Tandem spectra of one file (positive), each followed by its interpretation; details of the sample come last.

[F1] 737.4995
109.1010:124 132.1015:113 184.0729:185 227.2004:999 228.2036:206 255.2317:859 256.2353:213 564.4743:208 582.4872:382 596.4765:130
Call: By mass alone: 132.1015 C6H14NO2+, 109.1010 C8H13+. Eluted at 974 s.

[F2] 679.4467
439.2020:200[C26H32O4P+] 455.1977:96[C26H32O5P+] 493.2489:97[C30H38O4P+] 495.2646:281[C30H40O4P+] 511.2595:999[C30H40O5P+] 549.3114:121[C34H46O4P+] 551.3281:88[C34H48O4P+] 567.3221:651[C34H48O5P+] 605.3739:89[C38H54O4P+ (loss of C4H10O)] 623.3847:151[C38H56O5P+ (loss of C4H8)]
Call: Tentative composition C42H64O5P+. Estimated probability 0.53. Eluted at 975 s.
Structure candidates for C42H63O5P [M+H]+, most likely first: CC(C)(C)c1ccc(OP(=O)(Oc2ccc(C(C)(C)C)cc2C(C)(C)C)Oc2ccc(C(C)(C)CO)cc2C(C)(C)C)c(C(C)(C)C)c1 (in silico), p=0.14 | other, p=0.86

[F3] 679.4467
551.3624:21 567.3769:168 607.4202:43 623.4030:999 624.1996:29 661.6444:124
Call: Tentative composition C42H64O5P+. This scan alone may not settle the call. Eluted at 975 s.

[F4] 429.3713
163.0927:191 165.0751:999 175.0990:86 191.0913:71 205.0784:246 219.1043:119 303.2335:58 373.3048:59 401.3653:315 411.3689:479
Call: The ion is C29H49O2+. This scan alone may not settle the call. Some main peaks are unassigned, so the spectrum may be mixed. Eluted at 975 s.

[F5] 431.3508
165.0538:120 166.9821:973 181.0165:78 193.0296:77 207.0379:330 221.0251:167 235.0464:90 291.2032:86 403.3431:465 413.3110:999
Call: Tentative composition C28H47O3+. This scan alone may not settle the call. Some main peaks are unassigned, so the spectrum may be mixed. Eluted at 977 s.

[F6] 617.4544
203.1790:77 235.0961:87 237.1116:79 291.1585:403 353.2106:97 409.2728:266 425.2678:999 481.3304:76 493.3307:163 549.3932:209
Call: Tentative formulas, best first: C41H61O4+ (100% of fragment height). If right, neutral C41H60O4, [M+H]+. Assuming C41H61O4+: peaks explained: 549.3932 C36H53O4+, 493.3307 C32H45O4+, 481.3304 C31H45O4+, 425.2678 C27H37O4+, 409.2728 C27H37O3+, 353.2106 C23H29O3+, 291.1585 C17H23O4+, 237.1116 C13H17O4+, 235.0961 C13H15O4+, 203.1790 C15H23+. Neutral losses: C5H8 to 549.3932. Eluted at 977 s.

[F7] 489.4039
95.0849:357[C7H11+] 109.1005:321[C8H13+] 123.1164:181[C9H15+] 167.0697:365[C9H11O3+] 179.0707:240[C10H11O3+] 250.2526:673[C17H32N+] 251.2553:278 431.3509:999[C28H47O3+ (loss of C2H6N2)] 433.2499:154 444.3490:158
Call: Tentative composition C30H53N2O3+. This scan alone may not settle the call. Estimated probability 0.76. Eluted at 979 s.

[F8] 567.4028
223.0961:615[C12H15O4+] 239.0909:999[C12H15O5+] 289.1429:230[C17H21O4+] 295.1533:716[C16H23O5+] 307.1529:250[C17H23O5+] 345.2056:371[C21H29O4+] 363.2155:366[C21H31O5+] 455.1972:540 511.2597:619 549.4257:275
Call: Ion C36H55O5+, likely [M+H]+ of C36H54O5; structure open. Estimated probability 0.76. Eluted at 979 s.

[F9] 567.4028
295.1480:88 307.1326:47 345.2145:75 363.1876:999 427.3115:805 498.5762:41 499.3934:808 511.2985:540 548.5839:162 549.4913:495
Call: Tentative composition C36H55O5+. This scan alone may not settle the call. Some main peaks are unassigned, so the spectrum may be mixed. Eluted at 979 s.

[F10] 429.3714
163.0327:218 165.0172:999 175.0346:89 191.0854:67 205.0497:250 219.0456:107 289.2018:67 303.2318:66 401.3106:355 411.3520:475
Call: The ion is C29H49O2+. This scan alone may not settle the call. Some main peaks are unassigned, so the spectrum may be mixed. Eluted at 985 s.

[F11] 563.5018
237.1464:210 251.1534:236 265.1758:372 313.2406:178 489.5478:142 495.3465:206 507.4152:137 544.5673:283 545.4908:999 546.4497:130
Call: Tentative composition C36H67O4+. Eluted at 985 s.

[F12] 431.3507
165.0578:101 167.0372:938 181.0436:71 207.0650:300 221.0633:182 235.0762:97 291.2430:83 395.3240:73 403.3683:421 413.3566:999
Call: The ion is C28H47O3+. This scan alone may not settle the call. Some main peaks are unassigned, so the spectrum may be mixed. Eluted at 987 s.

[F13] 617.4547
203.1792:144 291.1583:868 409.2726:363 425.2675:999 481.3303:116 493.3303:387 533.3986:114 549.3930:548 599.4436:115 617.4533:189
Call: Tentative formulas, best first: C41H61O4+ (100% of fragment height). If right, neutral C41H60O4, [M+H]+. Assuming C41H61O4+: fragment formulas: 599.4436 C41H59O3+, 549.3930 C36H53O4+, 533.3986 C36H53O3+, 493.3303 C32H45O4+, 481.3303 C31H45O4+, 425.2675 C27H37O4+, 409.2726 C27H37O3+, 291.1583 C17H23O4+, 203.1792 C15H23+. Neutral losses: H2O to 599.4436, C5H8 to 549.3930. Eluted at 987 s.

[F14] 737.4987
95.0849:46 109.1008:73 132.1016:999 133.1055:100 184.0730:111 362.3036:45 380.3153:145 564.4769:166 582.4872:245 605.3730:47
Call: By mass alone: 132.1016 C6H14NO2+, 109.1008 C8H13+. Eluted at 987 s.

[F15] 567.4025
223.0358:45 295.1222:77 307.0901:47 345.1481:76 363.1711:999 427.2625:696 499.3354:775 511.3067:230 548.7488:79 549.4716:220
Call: The ion is C36H55O5+. This scan alone may not settle the call. Some main peaks are unassigned, so the spectrum may be mixed. Eluted at 988 s.

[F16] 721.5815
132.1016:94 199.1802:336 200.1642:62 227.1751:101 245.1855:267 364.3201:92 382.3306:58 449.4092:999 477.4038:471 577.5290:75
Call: Tentative formulas, best first: C41H77N4O6+ (94% of fragment height). By mass alone: 132.1016 C6H14NO2+. Eluted at 991 s.

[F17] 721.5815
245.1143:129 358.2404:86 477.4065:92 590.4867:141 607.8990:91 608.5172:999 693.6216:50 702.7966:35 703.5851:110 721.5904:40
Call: Tentative formulas, best first: C39H82N2O7P+ (64% of fragment height). Eluted at 991 s.

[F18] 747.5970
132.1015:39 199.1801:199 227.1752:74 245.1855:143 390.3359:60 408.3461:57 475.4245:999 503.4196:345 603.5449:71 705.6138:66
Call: Tentative formulas, best first: C41H84N2O7P+ (95% of fragment height); C43H79N4O6+ (95% of fragment height). Eluted at 993 s.

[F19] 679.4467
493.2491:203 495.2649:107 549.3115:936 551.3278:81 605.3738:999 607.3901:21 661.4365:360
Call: Tentative formulas, best first: C42H64O5P+ (97% of fragment height); C49H59O2+ (95% of fragment height); C32H63N4O11+ (97% of fragment height). Neutral losses: H2O to 661.4365. Eluted at 994 s.

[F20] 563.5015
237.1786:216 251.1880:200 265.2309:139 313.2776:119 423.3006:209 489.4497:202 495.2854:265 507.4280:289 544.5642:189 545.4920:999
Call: The ion is C36H67O4+. Eluted at 995 s.

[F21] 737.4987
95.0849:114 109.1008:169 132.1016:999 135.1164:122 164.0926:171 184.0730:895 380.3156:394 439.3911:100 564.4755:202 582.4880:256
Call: By mass alone: 164.0926 C7H10N5+, 135.1164 C10H15+, 132.1016 C6H14NO2+, 109.1008 C8H13+, 95.0849 C7H11+. Eluted at 997 s.

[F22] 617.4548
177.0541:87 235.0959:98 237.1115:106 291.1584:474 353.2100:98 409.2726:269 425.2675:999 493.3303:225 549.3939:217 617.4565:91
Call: Tentative formulas, best first: C41H61O4+ (100% of fragment height). If right, neutral C41H60O4, [M+H]+. Assuming C41H61O4+: fragment formulas: 549.3939 C36H53O4+, 493.3303 C32H45O4+, 425.2675 C27H37O4+, 409.2726 C27H37O3+, 353.2100 C23H29O3+, 291.1584 C17H23O4+, 237.1115 C13H17O4+, 235.0959 C13H15O4+, 177.0541 C10H9O3+. Neutral losses: C5H8 to 549.3939. Eluted at 997 s.

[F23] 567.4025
95.0850:132[C7H11+] 167.0332:131[C8H7O4+] 223.0960:508[C12H15O4+] 239.0910:999[C12H15O5+] 289.1430:227[C17H21O4+] 295.1534:552[C16H23O5+] 307.1530:222[C17H23O5+] 345.2053:284[C21H29O4+] 363.2157:258[C21H31O5+] 427.2827:133[C27H39O4+]
Call: Tentatively Furoadhyperforin B, CCC(C)C(=O)C12C(=O)C3=C(OC(C(C)(C)O)C3)C(CC=C(C)C)(CC(CC=C(C)C)C1(C)CCC=C(C)C)C2=O or a related isomer (C36H54O5, [M+H]+). Likely class: Prenol lipids. Estimated probability 0.52. Eluted at 999 s.

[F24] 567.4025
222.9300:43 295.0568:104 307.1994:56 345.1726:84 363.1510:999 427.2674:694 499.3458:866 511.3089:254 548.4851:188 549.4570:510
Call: The ion is C36H55O5+. This scan alone may not settle the call. Some main peaks are unassigned, so the spectrum may be mixed. Eluted at 999 s.

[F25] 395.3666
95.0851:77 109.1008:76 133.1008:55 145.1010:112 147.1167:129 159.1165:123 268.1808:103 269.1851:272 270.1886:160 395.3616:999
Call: By mass alone: 159.1165 C12H15+, 147.1167 C11H15+, 145.1010 C11H13+, 133.1008 C10H13+, 109.1008 C8H13+, 95.0851 C7H11+. Eluted at 999 s.

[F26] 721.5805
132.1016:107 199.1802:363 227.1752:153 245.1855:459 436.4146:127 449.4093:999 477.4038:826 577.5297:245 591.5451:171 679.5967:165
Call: Tentative formulas, best first: C39H82N2O7P+ (95% of fragment height). By mass alone: 132.1016 C6H14NO2+. Eluted at 1001 s.

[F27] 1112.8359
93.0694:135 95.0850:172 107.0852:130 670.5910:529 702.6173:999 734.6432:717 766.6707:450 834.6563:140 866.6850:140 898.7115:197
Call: By mass alone: 107.0852 C8H11+, 95.0850 C7H11+, 93.0694 C7H9+. Eluted at 1001 s.

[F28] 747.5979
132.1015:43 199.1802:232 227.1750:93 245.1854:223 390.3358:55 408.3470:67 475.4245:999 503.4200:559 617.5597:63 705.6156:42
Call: Tentative formulas, best first: C41H84N2O7P+ (94% of fragment height). If right, neutral C41H83N2O7P, [M+H]+. Assuming C41H84N2O7P+: peaks explained: 503.4200 C29H60O4P+, 475.4245 C28H60O3P+, 408.3470 C25H46NO3+, 390.3358 C25H44NO2+, 245.1854 C12H25N2O3+, 227.1750 C12H23N2O2+, 199.1802 C11H23N2O+, 132.1015 C6H14NO2+. Eluted at 1002 s.

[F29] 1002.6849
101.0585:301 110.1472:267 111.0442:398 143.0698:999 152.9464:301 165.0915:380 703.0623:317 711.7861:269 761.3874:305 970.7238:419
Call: By mass alone: 143.0698 C7H11O3+, 111.0442 C6H7O2+. Eluted at 1003 s.

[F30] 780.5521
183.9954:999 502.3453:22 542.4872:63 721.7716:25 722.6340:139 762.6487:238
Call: Tentative composition C44H79NO8P+. Eluted at 1005 s.

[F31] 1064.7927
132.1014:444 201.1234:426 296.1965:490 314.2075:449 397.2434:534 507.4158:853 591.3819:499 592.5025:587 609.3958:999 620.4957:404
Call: By mass alone: 132.1014 C6H14NO2+. Eluted at 1005 s.

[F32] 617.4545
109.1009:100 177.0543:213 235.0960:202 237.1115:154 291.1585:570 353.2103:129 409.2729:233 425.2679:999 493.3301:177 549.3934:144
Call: Tentative formulas, best first: C41H61O4+ (92% of fragment height). If right, neutral C41H60O4, [M+H]+. Assuming C41H61O4+: fragments: 549.3934 C36H53O4+, 493.3301 C32H45O4+, 425.2679 C27H37O4+, 409.2729 C27H37O3+, 353.2103 C23H29O3+, 291.1585 C17H23O4+, 237.1115 C13H17O4+, 235.0960 C13H15O4+, 177.0543 C10H9O3+, 109.1009 C8H13+. Neutral losses: C5H8 to 549.3934. Eluted at 1005 s.

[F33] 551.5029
95.0850:340[C7H11+] 97.1007:163[C7H13+] 109.1008:271[C8H13+] 111.1164:126[C8H15+] 123.1165:194[C9H15+] 125.1321:40[C9H17+] 137.1322:110[C10H17+] 151.1480:66[C11H19+] 277.1424:39 551.5028:999[C35H67O4+ (precursor)]
Call: The ion is C35H67O4+. Likely class: Glycerolipids. Estimated probability 1.00. Eluted at 1007 s.

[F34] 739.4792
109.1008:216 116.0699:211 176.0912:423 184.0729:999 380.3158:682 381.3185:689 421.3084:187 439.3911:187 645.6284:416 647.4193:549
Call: By mass alone: 116.0699 C5H10NO2+, 109.1008 C8H13+. Eluted at 1009 s.

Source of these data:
Source given for the study: soil microbial community
Mass spectrometer: LTQ Orbitrap Velos Pro
Method: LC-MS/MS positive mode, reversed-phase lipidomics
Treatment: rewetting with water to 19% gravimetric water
Material: arid grassland soil
Time: 90 min after wet-up
Dataset: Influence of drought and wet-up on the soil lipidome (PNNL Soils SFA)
